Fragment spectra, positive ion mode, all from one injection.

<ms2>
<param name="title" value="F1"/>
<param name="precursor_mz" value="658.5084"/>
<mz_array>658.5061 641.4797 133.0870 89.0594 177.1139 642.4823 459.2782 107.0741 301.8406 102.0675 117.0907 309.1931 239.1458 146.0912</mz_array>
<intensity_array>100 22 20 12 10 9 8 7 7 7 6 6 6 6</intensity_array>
<assignment>"precursor" "C33H69O11+ (NH3 lost)" "C6H13O3+" "C4H9O2+" "" "" "C20H43O11+" "" "" "" "C6H13O2+" "" "" ""</assignment>
</ms2>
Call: Best ion formula, uncertain: C33H72NO11+. Confidence 0.65. Retention time: 431 s.

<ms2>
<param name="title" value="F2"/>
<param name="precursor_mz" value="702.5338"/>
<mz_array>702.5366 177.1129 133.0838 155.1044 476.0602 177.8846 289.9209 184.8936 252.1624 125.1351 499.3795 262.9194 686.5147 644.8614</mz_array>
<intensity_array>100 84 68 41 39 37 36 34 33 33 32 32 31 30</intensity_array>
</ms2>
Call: Best ion formula, uncertain: C35H76NO12+. This scan alone may not settle the call. Much of the strong signal is not assigned to this ion. Retention time: 431 s.

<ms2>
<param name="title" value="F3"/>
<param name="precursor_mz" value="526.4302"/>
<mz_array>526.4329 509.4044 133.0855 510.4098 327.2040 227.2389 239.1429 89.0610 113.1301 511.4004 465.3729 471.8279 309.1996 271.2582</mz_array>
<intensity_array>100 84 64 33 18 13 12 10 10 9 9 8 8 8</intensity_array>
<assignment>"precursor" "C27H57O8+ (NH3 lost)" "" "" "C14H31O8+" "" "" "" "" "" "" "" "" ""</assignment>
</ms2>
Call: Likely formula C27H56O8 ([M+NH4]+, ion C27H60NO8+). Likely class: Organooxygen compounds. This scan alone may not settle the call. Confidence 0.85. Retention time: 433 s.
Possible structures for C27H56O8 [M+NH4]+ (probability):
0.18 CCCCCCCCCCCCCOCCOCCOCCOCCOCCOCCOCCO
0.13 CC(C)CCCCCCCCCCOCCOCCOCCOCCOCCOCCOCCO
0.69 not listed

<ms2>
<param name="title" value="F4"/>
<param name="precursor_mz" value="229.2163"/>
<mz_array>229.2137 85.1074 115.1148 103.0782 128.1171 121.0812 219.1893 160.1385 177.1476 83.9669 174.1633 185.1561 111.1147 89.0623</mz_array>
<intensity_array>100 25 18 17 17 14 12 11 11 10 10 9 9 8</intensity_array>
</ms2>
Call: Ion formula C14H29O2+; adduct and structure open. This scan alone may not settle the call. Much of the strong signal is not assigned to this ion. Retention time: 434 s.

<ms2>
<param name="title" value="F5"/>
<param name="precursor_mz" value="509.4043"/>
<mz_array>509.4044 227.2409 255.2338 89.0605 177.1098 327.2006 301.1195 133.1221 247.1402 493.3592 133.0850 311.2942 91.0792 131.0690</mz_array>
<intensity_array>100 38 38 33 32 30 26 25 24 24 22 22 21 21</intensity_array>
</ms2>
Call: Best ion formula, uncertain: C27H57O8+. This scan alone may not settle the call. Much of the strong signal is not assigned to this ion. Retention time: 434 s.

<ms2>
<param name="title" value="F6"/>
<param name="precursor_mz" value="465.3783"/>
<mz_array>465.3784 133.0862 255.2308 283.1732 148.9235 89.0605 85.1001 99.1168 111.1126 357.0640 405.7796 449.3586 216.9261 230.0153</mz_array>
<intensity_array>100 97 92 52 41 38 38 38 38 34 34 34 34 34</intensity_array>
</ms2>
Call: Low-mass fragments fit 99.1168 C7H15+, 89.0605 C4H9O2+, 85.1001 C6H13+. Possible markers: 89.0605 (polyethylene glycol unit). Retention time: 436 s.

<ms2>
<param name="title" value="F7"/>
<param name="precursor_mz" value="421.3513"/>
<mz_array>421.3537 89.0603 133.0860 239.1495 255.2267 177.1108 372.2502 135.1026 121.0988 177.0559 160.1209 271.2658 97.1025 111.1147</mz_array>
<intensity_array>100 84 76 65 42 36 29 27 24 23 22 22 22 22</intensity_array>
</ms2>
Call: Best ion formula, uncertain: C23H49O6+. Much of the strong signal is not assigned to this ion. Retention time: 436 s.

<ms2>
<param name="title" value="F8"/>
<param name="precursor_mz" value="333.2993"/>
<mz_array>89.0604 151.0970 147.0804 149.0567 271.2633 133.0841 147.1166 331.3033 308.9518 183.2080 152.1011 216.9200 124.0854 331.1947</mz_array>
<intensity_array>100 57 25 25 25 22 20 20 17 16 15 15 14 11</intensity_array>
<assignment>"" "C6H15O4+" "" "" "C17H35O2+ (C2H6O2 lost)" "" "C11H15+" "" "" "" "" "" "" ""</assignment>
</ms2>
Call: [M+H]+ of C19H40O4; a weak lead is 2-[2-(2-tridecoxyethoxy)ethoxy]ethanol, CCCCCCCCCCCCCOCCOCCOCCO or something close to it. Confidence 0.70. Retention time: 438 s.
Possible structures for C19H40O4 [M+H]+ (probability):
0.70 2-[2-(2-tridecoxyethoxy)ethoxy]ethanol, CCCCCCCCCCCCCOCCOCCOCCO
0.30 not listed

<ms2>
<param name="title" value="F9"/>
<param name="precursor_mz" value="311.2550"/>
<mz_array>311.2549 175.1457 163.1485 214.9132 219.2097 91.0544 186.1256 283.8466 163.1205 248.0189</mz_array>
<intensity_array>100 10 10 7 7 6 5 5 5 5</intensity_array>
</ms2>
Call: Ion formula C17H36NaO3+; adduct and structure open. Another ion of the same compound would help confirm this. Retention time: 438 s.

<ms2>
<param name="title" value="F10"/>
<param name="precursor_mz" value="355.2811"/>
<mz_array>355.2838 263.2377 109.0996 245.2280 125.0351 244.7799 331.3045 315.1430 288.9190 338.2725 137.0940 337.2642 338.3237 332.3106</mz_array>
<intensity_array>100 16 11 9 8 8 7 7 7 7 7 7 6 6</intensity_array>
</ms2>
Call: Best ion formula, uncertain: C21H39O4+. This scan alone may not settle the call. Retention time: 439 s.

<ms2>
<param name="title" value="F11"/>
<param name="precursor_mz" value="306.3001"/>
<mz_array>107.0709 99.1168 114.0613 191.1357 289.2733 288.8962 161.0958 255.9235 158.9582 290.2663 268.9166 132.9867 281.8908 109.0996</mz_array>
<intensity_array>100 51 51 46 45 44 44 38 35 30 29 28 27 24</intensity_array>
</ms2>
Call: Ion formula C17H40NO3+; adduct and structure open. This scan alone may not settle the call. Retention time: 440 s.

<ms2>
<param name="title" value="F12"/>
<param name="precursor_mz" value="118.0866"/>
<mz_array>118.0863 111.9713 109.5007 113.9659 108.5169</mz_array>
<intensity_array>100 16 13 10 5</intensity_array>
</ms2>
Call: Best ion formula, uncertain: C5H12NO2+. Retention time: 442 s.

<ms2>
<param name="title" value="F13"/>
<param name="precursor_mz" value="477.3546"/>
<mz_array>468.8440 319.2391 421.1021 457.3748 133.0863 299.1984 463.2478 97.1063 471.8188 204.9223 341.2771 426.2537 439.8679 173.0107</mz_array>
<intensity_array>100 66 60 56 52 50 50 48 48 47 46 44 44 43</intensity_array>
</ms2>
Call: Best ion formula, uncertain: C29H49O5+. This scan alone may not settle the call. Much of the strong signal is not assigned to this ion. Retention time: 444 s.

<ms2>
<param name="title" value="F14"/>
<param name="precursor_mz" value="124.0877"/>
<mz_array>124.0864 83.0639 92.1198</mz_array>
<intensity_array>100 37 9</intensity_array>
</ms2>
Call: Best ion formula, uncertain: C6H10N3+. May be an in-source fragment. Retention time: 444 s.

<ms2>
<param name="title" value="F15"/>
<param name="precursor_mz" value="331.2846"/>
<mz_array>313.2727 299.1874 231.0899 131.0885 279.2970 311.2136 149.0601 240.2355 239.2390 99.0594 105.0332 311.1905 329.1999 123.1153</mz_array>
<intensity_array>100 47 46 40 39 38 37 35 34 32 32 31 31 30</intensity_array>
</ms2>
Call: Likely formula C19H38O4 ([M+H]+, ion C19H39O4+). Much of the strong signal is not assigned to this ion. Retention time: 448 s.

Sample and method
Source: Homo sapiens
Instrument: maXis
Study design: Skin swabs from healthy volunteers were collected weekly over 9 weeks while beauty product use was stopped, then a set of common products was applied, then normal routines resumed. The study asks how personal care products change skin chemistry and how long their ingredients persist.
Method: C18 positive ESI, maXis Q-TOF
Material: skin swab, Armpit
Time: week 1.5
Treatment: no beauty products
Clinical group: healthy
Data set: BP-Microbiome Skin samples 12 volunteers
